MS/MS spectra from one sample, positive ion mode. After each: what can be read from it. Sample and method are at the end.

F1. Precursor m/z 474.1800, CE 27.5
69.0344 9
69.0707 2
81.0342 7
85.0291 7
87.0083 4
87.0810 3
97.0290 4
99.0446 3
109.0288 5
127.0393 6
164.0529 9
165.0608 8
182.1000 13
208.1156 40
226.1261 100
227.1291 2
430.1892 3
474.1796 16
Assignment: Fragments with one fitting formula: 127.0393 C6H7O3+, 109.0288 C6H5O2+. Candidate ion formulas, none certain: C21H32NO9S+ 0.28. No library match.

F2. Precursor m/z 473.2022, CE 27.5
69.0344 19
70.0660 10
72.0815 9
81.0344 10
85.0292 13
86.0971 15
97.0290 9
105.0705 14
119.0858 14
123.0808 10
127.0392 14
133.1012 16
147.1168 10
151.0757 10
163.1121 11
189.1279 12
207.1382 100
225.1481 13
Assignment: Fragments with one fitting formula: 163.1121 C11H15O+, 151.0757 C9H11O2+, 147.1168 C11H15+, 133.1012 C10H13+, 127.0392 C6H7O3+, 123.0808 C8H11O+, 119.0858 C9H11+, 105.0705 C8H9+, 97.0290 C5H5O2+, 86.0971 C5H12N+. Often a marker: 86.0971 (leucine or isoleucine immonium); isomers are possible. No formula scored well. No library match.

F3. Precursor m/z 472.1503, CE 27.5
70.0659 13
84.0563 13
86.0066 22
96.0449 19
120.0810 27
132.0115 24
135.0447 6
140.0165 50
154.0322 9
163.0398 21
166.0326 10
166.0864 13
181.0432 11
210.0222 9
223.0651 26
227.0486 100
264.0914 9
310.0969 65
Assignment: Mass differences fit C6H10O5 to 310.0969. Fragments with one fitting formula: 120.0810 C8H10N+, 96.0449 C5H6NO+. Often a marker: 120.0810 (phenylalanine immonium); isomers are possible. No formula scored well. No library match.

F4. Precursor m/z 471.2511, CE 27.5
57.0344 54 C3H5O+
67.0551 41 C5H7+
79.0549 41 C6H7+
81.0706 48 C6H9+
91.0548 27 C7H7+
93.0705 49 C7H9+
95.0861 41 C7H11+
98.9847 100 H4O4P+
105.0703 23 C8H9+
107.0860 32 C8H11+
119.0859 24 C9H11+
121.1015 24 C9H13+
135.1168 23 C10H15+
137.0000 91 C3H6O4P+
155.0104 82 C3H8O5P+
211.0367 32 C6H12O6P+
335.2581 39 C21H35O3+
471.2496 74 precursor
Assignment: Tentative composition C24H40O7P+. Confidence 0.56.

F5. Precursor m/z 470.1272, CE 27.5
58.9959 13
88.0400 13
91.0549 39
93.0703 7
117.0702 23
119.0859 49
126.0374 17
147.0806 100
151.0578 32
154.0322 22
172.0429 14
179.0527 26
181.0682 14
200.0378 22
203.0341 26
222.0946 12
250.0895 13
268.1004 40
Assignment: Candidate ion formulas, none certain: C24H24NO7S+ 0.81. Top candidate: [M+H]+ of C24H23NO7S. If C24H24NO7S+: fragment formulas: 268.1004 C13H18NO3S+, 250.0895 C13H16NO2S+, 222.0946 C12H16NOS+, 203.0341 C11H7O4+, 200.0378 C8H10NO3S+, 181.0682 C10H13OS+, 179.0527 C10H11OS+, 172.0429 C7H10NO2S+, 154.0322 C7H8NOS+, 151.0578 C9H11S+, 147.0806 C10H11O+, 126.0374 C6H8NS+, 119.0859 C9H11+, 117.0702 C9H9+, 93.0703 C7H9+, 91.0549 C7H7+, 88.0400 C3H6NO2+, 58.9959 C2H3S+. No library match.

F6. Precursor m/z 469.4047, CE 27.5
67.0551 20 C5H7+
69.0706 18 C5H9+
81.0706 37 C6H9+
89.0603 11
93.0705 23 C7H9+
95.0862 95 C7H11+
107.0860 37 C8H11+
109.1017 100 C8H13+
121.1014 33 C9H13+
123.1171 33 C9H15+
135.1172 28 C10H15+
149.1328 27 C11H17+
163.1476 25 C12H19+
191.1796 88 C14H23+
203.1795 12 C15H23+
205.1951 19 C15H25+
219.2110 41 C16H27+
409.3810 12
Assignment: C32H53O2+; most likely C32H52O2 as [M+H]+. No structure assigned. Confidence 0.75.

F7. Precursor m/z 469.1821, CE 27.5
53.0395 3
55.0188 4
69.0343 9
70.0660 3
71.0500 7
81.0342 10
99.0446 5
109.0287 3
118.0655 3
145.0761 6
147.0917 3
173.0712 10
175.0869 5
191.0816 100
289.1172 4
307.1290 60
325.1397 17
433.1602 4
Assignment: Mass differences fit C6H10O5 to 307.1290. Candidate ion formulas, none certain: C21H29N2O10+ 0.53. If C21H29N2O10+: fragments: 325.1397 C15H21N2O6+, 307.1290 C15H19N2O5+, 191.0816 C10H11N2O2+, 175.0869 C10H11N2O+, 173.0712 C10H9N2O+, 145.0761 C9H9N2+, 99.0446 C5H7O2+, 81.0342 C5H5O+, 71.0500 C4H7O+, 69.0343 C4H5O+. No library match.

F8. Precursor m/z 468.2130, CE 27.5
93.0694 10 C7H9+
94.0646 10 C6H8N+
95.0724 11
96.0802 21 C6H10N+
108.0813 11 C7H10N+
110.0968 38 C7H12N+
120.0811 26 C8H10N+
138.0914 42 C8H12NO+
148.0758 9 C9H10NO+
161.0709 5 C9H9N2O+
166.0864 60 C9H12NO2+
201.1020 5 C12H13N2O+
257.1286 4 C15H17N2O2+
275.1391 6 C15H19N2O3+
285.1234 6 C16H17N2O3+
303.1339 100 C16H19N2O4+
315.1341 14 C17H19N2O4+
468.2148 24 precursor
Assignment: C25H30N3O6+; most likely C25H29N3O6 as [M+H]+. No structure assigned. Confidence 0.72.

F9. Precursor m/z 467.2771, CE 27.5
55.0550 4
57.0344 9 C3H5O+
57.0708 28 C4H9+
67.0551 9 C5H7+
69.0708 8 C5H9+
71.0864 25 C5H11+
81.0707 12 C6H9+
83.0861 6 C6H11+
85.1019 12 C6H13+
95.0861 16 C7H11+
97.1017 3
98.9847 48 H4O4P+
109.1018 6 C8H13+
136.9997 4 C3H6O4P+
155.0105 47 C3H8O5P+
239.2370 6 C16H31O+
313.2739 100 C19H37O3+
449.2662 16 C22H42O7P+
Assignment: Tentative composition C22H44O8P+. Confidence 0.68.

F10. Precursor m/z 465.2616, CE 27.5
55.0189 10 C3H3O+
55.0551 20 C4H7+
57.0345 8 C3H5O+
57.0708 7 C4H9+
67.0552 7 C5H7+
69.0707 22 C5H9+
73.0293 6 C3H5O2+
81.0707 7 C6H9+
83.0862 19 C6H11+
93.0706 7 C7H9+
95.0860 5 C7H11+
97.1018 11 C7H13+
98.9847 44 H4O4P+
121.1012 5 C9H13+
155.0105 39 C3H8O5P+
237.2207 9
311.2582 100 C19H35O3+
447.2506 14 C22H40O7P+
Assignment: Tentatively the lipid LPG 16:1 (C22H43O9P, [M+H-H2O]+). Confidence 0.59.

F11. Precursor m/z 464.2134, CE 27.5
55.0188 18 C3H3O+
70.0660 21
72.0816 9
84.0815 8
85.0292 11 C4H5O2+
86.0974 9
120.0811 7
123.0443 16 C7H7O2+
147.0441 19 C9H7O2+
161.0598 10 C10H9O2+
189.0547 39 C11H9O3+
189.0910 29 C12H13O2+
203.1073 11 C13H15O2+
207.1018 26 C12H15O3+
231.1017 54 C14H15O3+
249.1123 100 C14H17O4+
267.1230 22 C14H19O5+
285.1338 6 C14H21O6+
Assignment: Tentative composition C20H34NO11+. Confidence 0.83.

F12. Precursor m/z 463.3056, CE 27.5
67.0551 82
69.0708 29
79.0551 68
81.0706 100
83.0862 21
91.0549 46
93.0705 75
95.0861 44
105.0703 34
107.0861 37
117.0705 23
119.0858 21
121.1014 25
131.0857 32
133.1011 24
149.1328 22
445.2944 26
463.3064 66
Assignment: Fragments with one fitting formula: 149.1328 C11H17+, 133.1011 C10H13+, 131.0857 C10H11+, 121.1014 C9H13+, 119.0858 C9H11+, 117.0705 C9H9+, 107.0861 C8H11+, 105.0703 C8H9+, 95.0861 C7H11+, 93.0705 C7H9+, 91.0549 C7H7+, 83.0862 C6H11+. Often a marker: 91.0549 (benzyl or tropylium); isomers are possible. No formula scored well. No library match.

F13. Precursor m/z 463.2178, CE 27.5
67.0551 24 C5H7+
69.0344 46 C4H5O+
69.0706 24 C5H9+
81.0343 46 C5H5O+
81.0706 22 C6H9+
85.0291 100 C4H5O2+
87.0083 42 C3H3O3+
97.0290 38 C5H5O2+
99.0446 22 C5H7O2+
105.0187 27 C3H5O4+
109.0289 48 C6H5O2+
109.1017 61 C8H13+
127.0392 74 C6H7O3+
127.1120 75 C8H15O+
145.0497 30 C6H9O4+
159.0291 23 C6H7O5+
215.1639 19 C12H23O3+
301.0709 51
Assignment: C21H35O11+; most likely C21H34O11 as [M+H]+. No structure assigned. Confidence 0.80.

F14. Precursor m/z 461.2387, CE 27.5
55.0551 24 C4H7+
69.0344 56 C4H5O+
69.0707 46 C5H9+
81.0343 50 C5H5O+
81.0706 28 C6H9+
85.0291 100 C4H5O2+
87.0083 36 C3H3O3+
95.0861 41 C7H11+
97.0290 32 C5H5O2+
99.0810 34 C6H11O+
105.0187 27 C3H5O4+
109.0289 51 C6H5O2+
121.1015 31 C9H13+
127.0393 88 C6H7O3+
159.0291 29 C6H7O5+
177.1640 64 C13H21+
195.1746 79 C13H23O+
213.1850 44 C13H25O2+
Assignment: C22H37O10+; most likely C22H36O10 as [M+H]+. No structure assigned. Confidence 0.86.

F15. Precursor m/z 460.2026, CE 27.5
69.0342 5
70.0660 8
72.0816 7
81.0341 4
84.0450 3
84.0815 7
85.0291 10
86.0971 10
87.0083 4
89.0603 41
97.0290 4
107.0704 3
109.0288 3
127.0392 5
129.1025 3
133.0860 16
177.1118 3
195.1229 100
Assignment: Candidate ion formulas, none certain: C17H34NO13+ 0.76. If C17H34NO13+: fragment formulas: 195.1229 C8H19O5+, 133.0860 C6H13O3+, 127.0392 C6H7O3+, 97.0290 C5H5O2+, 89.0603 C4H9O2+, 87.0083 C3H3O3+, 85.0291 C4H5O2+, 81.0341 C5H5O+, 69.0342 C4H5O+. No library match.

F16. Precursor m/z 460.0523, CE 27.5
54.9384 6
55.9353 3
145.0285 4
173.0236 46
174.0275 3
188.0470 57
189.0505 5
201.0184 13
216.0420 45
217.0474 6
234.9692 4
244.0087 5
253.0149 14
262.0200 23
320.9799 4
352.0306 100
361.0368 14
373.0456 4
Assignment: Candidate ion formulas, none certain: C12H20N3O12P2+ 0.31. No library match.

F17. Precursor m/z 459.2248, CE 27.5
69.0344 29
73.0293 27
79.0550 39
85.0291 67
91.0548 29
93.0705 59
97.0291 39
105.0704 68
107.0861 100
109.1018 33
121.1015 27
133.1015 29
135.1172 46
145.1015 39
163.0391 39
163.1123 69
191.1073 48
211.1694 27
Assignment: Fragments with one fitting formula: 163.1123 C11H15O+, 145.1015 C11H13+, 135.1172 C10H15+, 133.1015 C10H13+, 121.1015 C9H13+, 109.1018 C8H13+, 107.0861 C8H11+, 105.0704 C8H9+, 97.0291 C5H5O2+, 93.0705 C7H9+, 91.0548 C7H7+. Often a marker: 91.0548 (benzyl or tropylium); isomers are possible. No formula scored well. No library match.

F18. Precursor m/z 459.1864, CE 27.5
73.0293 23 C3H5O2+
79.0550 28 C6H7+
81.0705 18 C6H9+
85.0291 42 C4H5O2+
91.0549 17 C7H7+
93.0705 48 C7H9+
97.0290 22 C5H5O2+
105.0704 39 C8H9+
107.0860 100 C8H11+
113.0237 21 C5H5O3+
121.1016 21 C9H13+
135.1171 28 C10H15+
145.1014 36 C11H13+
163.0392 19 C9H7O3+
163.1119 70 C11H15O+
191.1068 51 C12H15O2+
283.1542 22 C15H23O5+
459.1884 22 precursor
Assignment: Tentative composition C21H31O11+. Confidence 0.87.

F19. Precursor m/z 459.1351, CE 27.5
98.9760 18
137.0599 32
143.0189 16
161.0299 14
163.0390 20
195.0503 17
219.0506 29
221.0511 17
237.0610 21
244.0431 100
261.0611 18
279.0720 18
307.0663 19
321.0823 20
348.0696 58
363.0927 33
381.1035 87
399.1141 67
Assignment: Mass differences fit C2H4O2 to 399.1141, C6H12O6 to 279.0720. No formula scored well. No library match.

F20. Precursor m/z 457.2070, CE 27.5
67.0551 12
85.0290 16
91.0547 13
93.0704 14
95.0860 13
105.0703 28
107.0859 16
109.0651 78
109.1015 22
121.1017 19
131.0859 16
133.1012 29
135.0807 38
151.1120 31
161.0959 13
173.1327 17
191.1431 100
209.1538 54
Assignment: Mass differences fit C12H20O10 to 133.1012. Fragments with one fitting formula: 173.1327 C13H17+, 161.0959 C11H13O+, 151.1120 C10H15O+, 135.0807 C9H11O+, 133.1012 C10H13+, 131.0859 C10H11+, 121.1017 C9H13+, 109.1015 C8H13+, 109.0651 C7H9O+, 107.0859 C8H11+, 105.0703 C8H9+, 95.0860 C7H11+, 93.0704 C7H9+, 91.0547 C7H7+, 85.0290 C4H5O2+. No formula scored well. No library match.

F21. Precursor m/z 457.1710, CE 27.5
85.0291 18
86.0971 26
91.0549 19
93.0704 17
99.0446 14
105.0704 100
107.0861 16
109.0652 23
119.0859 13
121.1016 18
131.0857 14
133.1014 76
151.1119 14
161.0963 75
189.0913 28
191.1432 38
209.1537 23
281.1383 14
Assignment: Mass differences fit C6H8O6 to 281.1383. Fragments with one fitting formula: 151.1119 C10H15O+, 133.1014 C10H13+, 131.0857 C10H11+, 121.1016 C9H13+, 119.0859 C9H11+, 109.0652 C7H9O+, 107.0861 C8H11+, 105.0704 C8H9+, 99.0446 C5H7O2+, 93.0704 C7H9+, 91.0549 C7H7+. Often a marker: 91.0549 (benzyl or tropylium); isomers are possible. No formula scored well. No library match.

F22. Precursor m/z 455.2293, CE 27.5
67.0551 9 C5H7+
70.0660 9 C4H8N+
82.0659 12 C5H8N+
84.0815 100 C5H10N+
85.0403 14 C3H5N2O+
91.0548 15 C7H7+
110.0605 9 C6H8NO+
113.0349 9 C4H5N2O2+
118.0655 19 C8H8N+
120.0811 46 C8H10N+
146.0602 22 C9H8NO+
151.0869 9 C8H11N2O+
169.0979 9 C8H13N2O2+
179.0816 16 C9H11N2O2+
229.1335 14 C14H17N2O+
257.1287 44 C15H17N2O2+
274.1552 73 C15H20N3O2+
455.2293 93 precursor
Assignment: C24H31N4O5+; most likely C24H30N4O5 as [M+H]+. No structure assigned. Confidence 0.80.

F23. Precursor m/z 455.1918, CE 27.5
69.0344 10 C4H5O+
79.0549 9 C6H7+
81.0342 5 C5H5O+
83.0500 5 C5H7O+
85.0292 4 C4H5O2+
103.0549 4 C8H7+
105.0704 6 C8H9+
107.0860 7 C8H11+
119.0861 6 C9H11+
121.0650 6 C8H9O+
127.0394 4
133.0650 100 C9H9O+
135.0806 6 C9H11O+
163.1118 5 C11H15O+
173.1332 5 C13H17+
189.1277 18 C13H17O+
191.1432 51 C13H19O+
207.1381 18 C13H19O2+
Assignment: Tentative composition C22H31O10+. Confidence 0.51.

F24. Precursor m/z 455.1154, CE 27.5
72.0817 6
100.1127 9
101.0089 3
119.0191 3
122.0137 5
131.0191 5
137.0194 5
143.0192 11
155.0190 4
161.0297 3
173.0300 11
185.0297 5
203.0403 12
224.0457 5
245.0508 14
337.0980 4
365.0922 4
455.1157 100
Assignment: Fragments with one fitting formula: 100.1127 C6H14N+. No formula scored well. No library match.

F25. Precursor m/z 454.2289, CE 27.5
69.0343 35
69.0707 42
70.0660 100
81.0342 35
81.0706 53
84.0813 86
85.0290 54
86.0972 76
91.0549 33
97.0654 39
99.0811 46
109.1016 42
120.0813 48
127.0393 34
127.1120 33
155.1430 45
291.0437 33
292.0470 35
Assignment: Fragments with one fitting formula: 155.1430 C10H19O+, 127.1120 C8H15O+, 127.0393 C6H7O3+, 120.0813 C8H10N+, 109.1016 C8H13+, 99.0811 C6H11O+, 97.0654 C6H9O+, 91.0549 C7H7+, 85.0290 C4H5O2+, 84.0813 C5H10N+. Often a marker: 120.0813 (phenylalanine immonium), 91.0549 (benzyl or tropylium), 84.0813 (lysine or pipecolate immonium); isomers are possible. No formula scored well. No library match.

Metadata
Organism listed for the study: Ficus carica
Acquired on: Q Exactive
Dataset: Reference metabolome of Ficus carica, several tissues, redundant spectra removed
